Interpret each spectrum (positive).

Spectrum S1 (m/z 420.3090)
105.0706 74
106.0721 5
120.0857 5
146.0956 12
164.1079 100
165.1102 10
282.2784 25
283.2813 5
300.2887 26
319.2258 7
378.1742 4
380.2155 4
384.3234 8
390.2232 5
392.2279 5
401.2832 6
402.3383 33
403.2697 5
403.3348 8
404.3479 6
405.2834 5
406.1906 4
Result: Small ions: 164.1079 C10H14NO+, 105.0706 C8H9+. Observed at 341 s.

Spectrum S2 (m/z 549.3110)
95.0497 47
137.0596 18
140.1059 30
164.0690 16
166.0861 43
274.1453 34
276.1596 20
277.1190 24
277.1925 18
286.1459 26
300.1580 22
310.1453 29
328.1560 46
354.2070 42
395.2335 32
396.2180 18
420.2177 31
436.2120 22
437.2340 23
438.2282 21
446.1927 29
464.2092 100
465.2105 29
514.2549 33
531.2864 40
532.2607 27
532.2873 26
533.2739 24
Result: Small ions: 95.0497 C6H7O+. Tentative formulas, best first: C28H45N4O5S+ (67% of fragment height). Observed at 337 s.

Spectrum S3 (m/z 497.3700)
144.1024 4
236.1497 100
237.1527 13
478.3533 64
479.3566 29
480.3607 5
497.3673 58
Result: Tentative formulas, best first: C26H49N4O5+ (75% of fragment height). Observed at 335 s.

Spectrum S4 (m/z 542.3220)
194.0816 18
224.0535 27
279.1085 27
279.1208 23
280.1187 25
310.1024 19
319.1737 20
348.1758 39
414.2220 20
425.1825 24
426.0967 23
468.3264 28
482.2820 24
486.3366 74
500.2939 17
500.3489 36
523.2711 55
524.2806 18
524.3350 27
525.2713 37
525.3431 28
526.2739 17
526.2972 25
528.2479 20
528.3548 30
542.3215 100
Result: Best ion formula, uncertain: C26H50NNaO7P+. This ion alone may not settle the call. Observed at 333 s.

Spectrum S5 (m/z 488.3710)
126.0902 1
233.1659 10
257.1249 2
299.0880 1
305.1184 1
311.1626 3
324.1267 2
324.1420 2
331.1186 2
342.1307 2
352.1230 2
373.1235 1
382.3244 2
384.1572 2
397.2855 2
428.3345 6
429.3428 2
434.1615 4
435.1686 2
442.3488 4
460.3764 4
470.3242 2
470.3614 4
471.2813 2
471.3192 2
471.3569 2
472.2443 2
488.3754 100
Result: Precursor loses H2O to 470.3614, CO to 460.3764. Observed at 332 s.

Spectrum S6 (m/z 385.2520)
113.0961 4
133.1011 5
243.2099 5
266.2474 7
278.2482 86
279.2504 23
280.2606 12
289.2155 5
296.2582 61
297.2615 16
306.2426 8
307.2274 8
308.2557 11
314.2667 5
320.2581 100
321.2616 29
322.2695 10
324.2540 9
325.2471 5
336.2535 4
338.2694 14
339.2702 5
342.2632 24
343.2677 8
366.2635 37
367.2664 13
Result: Small ions: 133.1011 C10H13+. Tentative formulas, best first: C20H37N2O3S+ (52% of fragment height). Observed at 327 s.

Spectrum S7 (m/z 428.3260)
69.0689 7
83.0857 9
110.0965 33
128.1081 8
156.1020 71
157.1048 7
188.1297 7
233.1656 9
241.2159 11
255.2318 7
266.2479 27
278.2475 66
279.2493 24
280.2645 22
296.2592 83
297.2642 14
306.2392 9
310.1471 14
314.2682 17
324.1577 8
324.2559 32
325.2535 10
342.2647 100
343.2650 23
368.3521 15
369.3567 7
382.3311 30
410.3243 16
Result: Small ions: 110.0965 C7H12N+, 83.0857 C6H11+. Observed at 335 s.

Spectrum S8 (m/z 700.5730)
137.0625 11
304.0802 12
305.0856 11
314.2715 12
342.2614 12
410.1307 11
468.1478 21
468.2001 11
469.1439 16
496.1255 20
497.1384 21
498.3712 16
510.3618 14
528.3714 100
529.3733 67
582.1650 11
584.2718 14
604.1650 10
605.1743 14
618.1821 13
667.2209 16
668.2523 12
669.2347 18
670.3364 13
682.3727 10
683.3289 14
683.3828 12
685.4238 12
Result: Best ion formula, uncertain: C40H78NO8+. Much of the strong signal is not assigned to this ion. Observed at 326 s.

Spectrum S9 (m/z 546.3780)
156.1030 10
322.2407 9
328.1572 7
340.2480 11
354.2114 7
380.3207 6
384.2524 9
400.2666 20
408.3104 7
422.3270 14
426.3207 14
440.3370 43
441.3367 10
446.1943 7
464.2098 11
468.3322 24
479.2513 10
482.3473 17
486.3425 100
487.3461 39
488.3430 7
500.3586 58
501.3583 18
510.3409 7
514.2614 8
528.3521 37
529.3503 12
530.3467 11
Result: Precursor loses NH3 to 529.3503, C6H6 to 468.3322. Small ions: 156.1030 C8H14NO2+. Observed at 343 s.

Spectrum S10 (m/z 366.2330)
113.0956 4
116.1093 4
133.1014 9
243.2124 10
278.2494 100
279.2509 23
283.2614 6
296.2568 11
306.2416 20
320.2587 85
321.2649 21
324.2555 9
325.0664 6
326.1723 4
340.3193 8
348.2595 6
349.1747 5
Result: Small ions: 133.1014 C10H13+. Observed at 327 s.

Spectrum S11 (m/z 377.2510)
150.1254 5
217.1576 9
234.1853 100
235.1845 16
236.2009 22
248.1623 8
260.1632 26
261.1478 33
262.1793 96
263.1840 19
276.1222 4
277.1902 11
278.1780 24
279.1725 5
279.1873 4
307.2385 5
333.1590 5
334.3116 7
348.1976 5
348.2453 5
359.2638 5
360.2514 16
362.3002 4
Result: No confident match or formula. Observed at 337 s.

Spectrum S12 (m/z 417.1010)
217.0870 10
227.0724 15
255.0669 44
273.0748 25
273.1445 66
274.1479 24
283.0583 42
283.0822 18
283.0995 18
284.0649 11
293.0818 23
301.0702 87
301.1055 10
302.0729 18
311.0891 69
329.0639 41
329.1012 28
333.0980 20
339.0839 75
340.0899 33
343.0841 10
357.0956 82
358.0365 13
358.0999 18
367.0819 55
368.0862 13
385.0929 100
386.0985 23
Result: Tentative formulas, best first: C20H16F3N4OS+ (82% of fragment height). Top candidate: [M+H]+ of C20H15F3N4OS. Assuming C20H16F3N4OS+: peaks explained: 385.0929 C19H15F2N4OS+, 357.0956 C18H12F3N4O+, 329.1012 C17H12F3N4+, 329.0639 C16H8F3N4O+, 301.0702 C15H8F3N4+, 293.0818 C16H15F2OS+, 283.0822 C12H13F2N4S+. Observed at 329 s.

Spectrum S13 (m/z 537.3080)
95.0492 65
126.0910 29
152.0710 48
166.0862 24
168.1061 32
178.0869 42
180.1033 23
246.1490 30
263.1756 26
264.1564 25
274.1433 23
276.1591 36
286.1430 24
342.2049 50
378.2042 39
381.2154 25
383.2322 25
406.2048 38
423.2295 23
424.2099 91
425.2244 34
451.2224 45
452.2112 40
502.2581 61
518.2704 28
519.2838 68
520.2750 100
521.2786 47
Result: Small ions: 152.0710 C8H10NO2+, 95.0492 C6H7O+. Observed at 337 s.

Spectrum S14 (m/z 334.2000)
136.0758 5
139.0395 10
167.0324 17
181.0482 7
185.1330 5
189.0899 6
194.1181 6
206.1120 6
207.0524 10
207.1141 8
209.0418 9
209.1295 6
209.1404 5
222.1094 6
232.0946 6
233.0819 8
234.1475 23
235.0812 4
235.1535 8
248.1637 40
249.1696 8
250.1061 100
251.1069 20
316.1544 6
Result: Small ions: 139.0395 C7H7O3+, 136.0758 C8H10NO+. Observed at 340 s.

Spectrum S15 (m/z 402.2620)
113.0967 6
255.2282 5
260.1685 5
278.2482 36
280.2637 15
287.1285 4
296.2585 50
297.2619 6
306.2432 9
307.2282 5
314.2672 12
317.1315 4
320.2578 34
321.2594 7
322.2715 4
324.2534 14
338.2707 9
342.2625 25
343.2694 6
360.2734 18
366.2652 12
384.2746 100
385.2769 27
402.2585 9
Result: Best ion formula, uncertain: C22H37NNaO4+. Observed at 327 s.

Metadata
Species: Lecanicillium psalliotae
Acquired on: Xevo TQ MS
Run details: strain: H35; medium: brown rice
Dataset: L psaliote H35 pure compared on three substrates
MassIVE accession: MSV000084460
